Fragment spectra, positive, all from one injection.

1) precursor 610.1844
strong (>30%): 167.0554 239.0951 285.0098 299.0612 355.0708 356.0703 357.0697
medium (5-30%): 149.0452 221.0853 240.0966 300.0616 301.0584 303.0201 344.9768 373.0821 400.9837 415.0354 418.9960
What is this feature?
Likely siloxane background ion. tR 9.7 min.

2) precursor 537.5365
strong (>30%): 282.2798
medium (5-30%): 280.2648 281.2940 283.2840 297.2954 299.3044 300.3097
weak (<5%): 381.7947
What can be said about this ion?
Composition C34H69N2O2+; not identified further. A better scan would help confirm this. tR 9.7 min.

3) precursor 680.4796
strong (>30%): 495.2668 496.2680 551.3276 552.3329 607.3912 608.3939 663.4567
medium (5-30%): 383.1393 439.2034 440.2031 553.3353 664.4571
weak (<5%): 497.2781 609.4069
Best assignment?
Ion formula probably C42H67NO4P+. tR 9.7 min.

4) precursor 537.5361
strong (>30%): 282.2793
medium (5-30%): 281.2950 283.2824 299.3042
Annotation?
Tentatively N-[2-(hexadecanoylamino)ethyl]hexadecanamide, CCCCCCCCCCCCCCCC(=O)NCCNC(=O)CCCCCCCCCCCCCCC or a related isomer (C34H68N2O2, [M+H]+). tR 9.8 min.
Peak formulas, by exact mass: m/z 299.3042 C18H39N2O+ | m/z 282.2793 C18H36NO+ | m/z 281.2950 C18H37N2+
Chance of each structure for C34H68N2O2 [M+H]+: N-[2-(hexadecanoylamino)ethyl]hexadecanamide, CCCCCCCCCCCCCCCC(=O)NCCNC(=O)CCCCCCCCCCCCCCC 52% | other 48%

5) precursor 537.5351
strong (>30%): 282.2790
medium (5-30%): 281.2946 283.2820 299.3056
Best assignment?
Tentatively N-[2-(hexadecanoylamino)ethyl]hexadecanamide, CCCCCCCCCCCCCCCC(=O)NCCNC(=O)CCCCCCCCCCCCCCC or a related isomer (C34H68N2O2, [M+H]+). tR 9.8 min.
Peak formulas, by exact mass: m/z 299.3056 C18H39N2O+ | m/z 282.2790 C18H36NO+ | m/z 281.2946 C18H37N2+
Chance of each structure for C34H68N2O2 [M+H]+: N-[2-(hexadecanoylamino)ethyl]hexadecanamide, CCCCCCCCCCCCCCCC(=O)NCCNC(=O)CCCCCCCCCCCCCCC 52% | other 48%

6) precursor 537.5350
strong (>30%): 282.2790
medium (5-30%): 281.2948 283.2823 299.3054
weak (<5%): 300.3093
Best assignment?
Tentatively N-[2-(hexadecanoylamino)ethyl]hexadecanamide, CCCCCCCCCCCCCCCC(=O)NCCNC(=O)CCCCCCCCCCCCCCC or a related isomer (C34H68N2O2, [M+H]+). tR 9.8 min.
Peak formulas, by exact mass: m/z 299.3054 C18H39N2O+ | m/z 282.2790 C18H36NO+ | m/z 281.2948 C18H37N2+
Chance of each structure for C34H68N2O2 [M+H]+: N-[2-(hexadecanoylamino)ethyl]hexadecanamide, CCCCCCCCCCCCCCCC(=O)NCCNC(=O)CCCCCCCCCCCCCCC 52% | other 48%

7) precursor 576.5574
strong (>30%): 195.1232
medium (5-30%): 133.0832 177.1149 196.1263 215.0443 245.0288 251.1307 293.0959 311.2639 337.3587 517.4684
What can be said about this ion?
Ion C34H74NO5+, likely [M+NH4]+ of C34H70O5; structure open. tR 9.9 min.
Peak formulas, by exact mass: m/z 195.1232 C8H19O5+
Chance of each structure for C34H70O5 [M+NH4]+: CCCCCCCCCCCCCCCCCCCCCCCCCCOCCOCCOCCOCCO (in silico) 15% | CCCCCCCCCCCCCOCCOCCOCCOCCOCCCCCCCCCCCCC 5% | other 80%

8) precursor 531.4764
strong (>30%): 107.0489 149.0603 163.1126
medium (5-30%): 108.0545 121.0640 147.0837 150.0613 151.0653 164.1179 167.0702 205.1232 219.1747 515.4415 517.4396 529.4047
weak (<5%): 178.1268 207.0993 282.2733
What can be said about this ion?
Small ions: 167.0702 C9H11O3+, 107.0489 C7H7O+. tR 10.0 min.

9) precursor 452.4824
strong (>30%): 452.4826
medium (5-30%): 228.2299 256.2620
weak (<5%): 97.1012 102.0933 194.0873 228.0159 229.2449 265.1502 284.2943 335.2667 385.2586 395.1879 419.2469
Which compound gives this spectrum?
Ion C30H62NO+, likely [M+H]+ of C30H61NO; structure open. tR 10.1 min.

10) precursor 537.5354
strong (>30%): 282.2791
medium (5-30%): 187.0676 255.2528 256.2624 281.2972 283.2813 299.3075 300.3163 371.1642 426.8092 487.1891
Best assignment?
Tentatively N-[2-(hexadecanoylamino)ethyl]hexadecanamide, CCCCCCCCCCCCCCCC(=O)NCCNC(=O)CCCCCCCCCCCCCCC or a related isomer (C34H68N2O2, [M+H]+). A better scan would help confirm this. tR 10.4 min.
Peak formulas, by exact mass: m/z 282.2791 C18H36NO+ | m/z 256.2624 C16H34NO+
Chance of each structure for C34H68N2O2 [M+H]+: N-[2-(hexadecanoylamino)ethyl]hexadecanamide, CCCCCCCCCCCCCCCC(=O)NCCNC(=O)CCCCCCCCCCCCCCC 60% | other 40%

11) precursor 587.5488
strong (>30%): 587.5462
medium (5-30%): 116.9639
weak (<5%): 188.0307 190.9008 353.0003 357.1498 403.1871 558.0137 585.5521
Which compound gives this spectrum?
Composition C36H72N2NaO2+; not identified further. This ion alone may not settle the call. tR 10.5 min.

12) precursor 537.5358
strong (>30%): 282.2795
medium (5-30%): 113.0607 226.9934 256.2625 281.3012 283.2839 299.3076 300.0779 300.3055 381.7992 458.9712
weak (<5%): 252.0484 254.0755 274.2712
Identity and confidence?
Tentatively N-[2-(hexadecanoylamino)ethyl]hexadecanamide, CCCCCCCCCCCCCCCC(=O)NCCNC(=O)CCCCCCCCCCCCCCC or a related isomer (C34H68N2O2, [M+H]+). A better scan would help confirm this. tR 10.5 min.
Peak formulas, by exact mass: m/z 282.2795 C18H36NO+ | m/z 256.2625 C16H34NO+
Chance of each structure for C34H68N2O2 [M+H]+: N-[2-(hexadecanoylamino)ethyl]hexadecanamide, CCCCCCCCCCCCCCCC(=O)NCCNC(=O)CCCCCCCCCCCCCCC 54% | other 46%

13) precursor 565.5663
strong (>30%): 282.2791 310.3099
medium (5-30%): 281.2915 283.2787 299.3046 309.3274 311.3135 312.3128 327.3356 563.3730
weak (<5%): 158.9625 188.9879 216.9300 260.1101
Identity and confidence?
[M+H]+ of C36H72N2O2; probably N-[2-(hexadecanoylamino)ethyl]octadecanamide, CCCCCCCCCCCCCCCCCC(=O)NCCNC(=O)CCCCCCCCCCCCCCC or a near isomer. tR 10.6 min.
Peak formulas, by exact mass: m/z 327.3356 C20H43N2O+ | m/z 310.3099 C20H40NO+ | m/z 299.3046 C18H39N2O+ | m/z 282.2791 C18H36NO+
Chance of each structure for C36H72N2O2 [M+H]+: N-[2-(hexadecanoylamino)ethyl]octadecanamide, CCCCCCCCCCCCCCCCCC(=O)NCCNC(=O)CCCCCCCCCCCCCCC 73% | other 27%

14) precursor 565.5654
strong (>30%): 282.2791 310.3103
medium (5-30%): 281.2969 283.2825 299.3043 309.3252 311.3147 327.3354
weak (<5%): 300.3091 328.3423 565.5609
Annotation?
[M+H]+ of C36H72N2O2; probably N-[2-(hexadecanoylamino)ethyl]octadecanamide, CCCCCCCCCCCCCCCCCC(=O)NCCNC(=O)CCCCCCCCCCCCCCC or a near isomer. Class: Fatty Acyls. tR 10.6 min.
Peak formulas, by exact mass: m/z 565.5609 C36H73N2O2+ precursor | m/z 327.3354 C20H43N2O+ | m/z 310.3103 C20H40NO+ | m/z 309.3252 C20H41N2+ | m/z 299.3043 C18H39N2O+ | m/z 282.2791 C18H36NO+
Chance of each structure for C36H72N2O2 [M+H]+: N-[2-(hexadecanoylamino)ethyl]octadecanamide, CCCCCCCCCCCCCCCCCC(=O)NCCNC(=O)CCCCCCCCCCCCCCC 73% | other 27%

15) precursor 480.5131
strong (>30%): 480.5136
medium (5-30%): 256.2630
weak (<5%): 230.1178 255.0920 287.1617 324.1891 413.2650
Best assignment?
Ion formula probably C32H66NO+. tR 10.7 min.
Peak formulas, by exact mass: m/z 480.5136 C32H66NO+ precursor | m/z 256.2630 C16H34NO+
Chance of each structure for C32H65NO [M+H]+: N-hexadecylhexadecanamide, CCCCCCCCCCCCCCCCNC(=O)CCCCCCCCCCCCCCC 22% | 2-ethyl-N-hexadecyltetradecanamide, CCCCCCCCCCCCCCCCNC(=O)C(CC)CCCCCCCCCCCC 5% | other 73%

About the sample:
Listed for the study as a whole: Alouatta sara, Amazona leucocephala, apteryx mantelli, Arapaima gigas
Mass spectrometer: maXis
Run details: method: positive ESI, C18, maXis qTOF
Data set: BileAcid - AnimalExtracts 88 positive
Accession: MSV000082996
